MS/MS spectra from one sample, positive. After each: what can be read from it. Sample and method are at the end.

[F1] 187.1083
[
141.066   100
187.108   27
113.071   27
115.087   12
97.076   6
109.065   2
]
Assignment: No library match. Tentative formulas, best first: C8H15N2O3+ (score 0.69, explains 100%). Top candidate: [M+H]+ of C8H14N2O3. Under C8H15N2O3+: main product ions: 141.066 C6H9N2O2+, 115.087 C5H11N2O+, 113.071 C5H9N2O+, 97.076 C5H9N2+. Precursor loses C2H6O to 141.066. Eluted at 2.1 min.

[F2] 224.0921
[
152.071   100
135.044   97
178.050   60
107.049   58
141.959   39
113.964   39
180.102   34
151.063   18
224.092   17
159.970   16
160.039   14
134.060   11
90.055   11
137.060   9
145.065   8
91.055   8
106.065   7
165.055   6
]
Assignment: C11H14NO4+; most likely C11H13NO4 as [M+H]+. No structure assigned. (p = 0.77). Eluted at 2.2 min.
Fragment ions: 90.055 C3H8NO2+ (loss of C8H6O2); 91.055 C7H7+ (loss of C4H7NO4); 106.065 C7H8N+ (loss of C4H6O4); 107.049 C7H7O+ (loss of C4H7NO3); 134.060 C8H8NO+ (loss of C3H6O3); 135.044 C8H7O2+ (loss of C3H7NO2); 137.060 C8H9O2+ (loss of C3H5NO2); 145.065 C10H9O+ (loss of CH5NO3); 151.063 C8H9NO2+•; 152.071 C8H10NO2+ (loss of C3H4O2); 160.039 C9H6NO2+ (loss of C2H8O2); 165.055 C9H9O3+ (loss of C2H5NO); 178.050 C9H8NO3+ (loss of C2H6O); 180.102 C10H14NO2+ (loss of CO2); 224.092 C11H14NO4+ precursor

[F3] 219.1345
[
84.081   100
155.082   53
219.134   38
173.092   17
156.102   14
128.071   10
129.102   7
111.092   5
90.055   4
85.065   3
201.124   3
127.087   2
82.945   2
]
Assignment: Tentatively 3-hydroxypropionyl lysine, NCCCCC(NC(=O)CCO)C(=O)O or a related isomer (C9H18N2O4, [M+H]+). Likely class: Carboxylic acids and derivatives. (p = 0.58). Eluted at 0.7 min.
Fragment ions: 84.081 C5H10N+ (loss of C4H9NO4); 111.092 C6H11N2+ (loss of C3H8O4); 128.071 C6H10NO2+ (loss of C3H9NO2); 129.102 C6H13N2O+ (loss of C3H6O3); 155.082 C7H11N2O2+ (loss of C2H8O2); 156.102 C8H14NO2+ (loss of CH5NO2); 173.092 C7H13N2O3+ (loss of C2H6O); 219.134 C9H19N2O4+ precursor
Candidates for C9H18N2O4 [M+H]+, with the chance of each: 3-hydroxypropionyl lysine, NCCCCC(NC(=O)CCO)C(=O)O (0.32); 3-hydroxybutyroyl ornithine, CC(O)CC(=O)NC(CCCN)C(=O)O (0.09); other (0.59)

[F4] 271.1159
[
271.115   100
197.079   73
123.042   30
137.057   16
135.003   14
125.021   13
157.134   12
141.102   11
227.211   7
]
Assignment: Ion formula probably C11H20NaO6+. (p = 0.52). Eluted at 2.2 min.
Fragment ions: 123.042 C5H8NaO2+ (loss of C6H12O4); 125.021 C4H6NaO3+ (loss of C7H14O3); 137.057 C6H10NaO2+ (loss of C5H10O4); 197.079 C8H14NaO4+ (loss of C3H6O2); 271.115 C11H20NaO6+ precursor

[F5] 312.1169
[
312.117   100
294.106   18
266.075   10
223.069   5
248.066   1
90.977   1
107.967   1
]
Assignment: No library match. Tentative formulas, best first: C17H18N3OS+ (score 0.88, explains 74%); C11H19N3NaO6+ (score 0.11, explains 86%). Top candidate: [M+H]+ of C17H17N3OS. Under C17H18N3OS+: fragments: 294.106 C17H16N3S+, 266.075 C15H12N3S+. Precursor loses H2O to 294.106, C2H6O to 266.075. Eluted at 2.2 min.

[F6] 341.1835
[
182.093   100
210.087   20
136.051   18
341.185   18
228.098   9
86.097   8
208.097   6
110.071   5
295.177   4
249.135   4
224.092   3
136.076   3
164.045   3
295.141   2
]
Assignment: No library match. Tentative formulas, best first: C15H25N4O5+ (score 0.47, explains 95%). Low-mass fragments fit 110.071 C5H8N3+, 86.097 C5H12N+. Eluted at 2.2 min.

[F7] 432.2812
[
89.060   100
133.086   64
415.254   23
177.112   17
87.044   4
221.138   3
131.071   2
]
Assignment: Likely Nonaethylene glycol, OCCOCCOCCOCCOCCOCCOCCOCCOCCO (C18H38O10, [M+NH4]+). Likely class: Organooxygen compounds. (p = 0.88). Eluted at 2.1 min.
Fragment ions: 89.060 C4H9O2+; 133.086 C6H13O3+; 177.112 C8H17O4+; 415.254 C18H39O10+ (loss of NH3)
Candidates for C18H38O10 [M+NH4]+, with the chance of each: Nonaethylene glycol, OCCOCCOCCOCCOCCOCCOCCOCCOCCO (0.88); other (0.12)

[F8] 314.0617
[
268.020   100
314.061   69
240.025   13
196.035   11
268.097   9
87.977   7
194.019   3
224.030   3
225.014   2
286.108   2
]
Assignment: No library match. Tentative formulas, best first: C7H18NNaO9P+ (score 0.37, explains 72%); C11H12N3O8+ (score 0.11, explains 69%). Precursor loses C2H6O to 268.020. Eluted at 2.3 min.

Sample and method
MS platform: Q Exactive
Material: synthetic conjugated bile acid mixture (bile acids CA, CDCA, DCA, HDCA, UDCA, aMCA, bMCA, gMCA with amino acids)
Method: Q Exactive, positive mode LC-MS/MS
Run type: standard
Title: Synthetic Conjugated Bile Acid Mixtures qexactive
Tags: bile acids, synthesis, standards
